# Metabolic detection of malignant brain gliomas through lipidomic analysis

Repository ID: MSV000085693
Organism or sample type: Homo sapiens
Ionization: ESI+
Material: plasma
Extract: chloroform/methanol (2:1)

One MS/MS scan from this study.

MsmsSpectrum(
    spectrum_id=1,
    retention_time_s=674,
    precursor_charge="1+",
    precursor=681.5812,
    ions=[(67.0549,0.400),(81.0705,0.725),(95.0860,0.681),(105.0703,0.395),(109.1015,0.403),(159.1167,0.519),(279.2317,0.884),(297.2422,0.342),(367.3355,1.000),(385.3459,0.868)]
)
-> Best ion formula, uncertain: C45H77O4+.
Peaks: 67.0549: C5H7+; 81.0705: C6H9+; 95.0860: C7H11+; 105.0703: C8H9+; 109.1015: C8H13+; 159.1167: C12H15+; 279.2317: C18H31O2+; 297.2422: C18H33O3+; 367.3355: C27H43+; 385.3459: C27H45O+
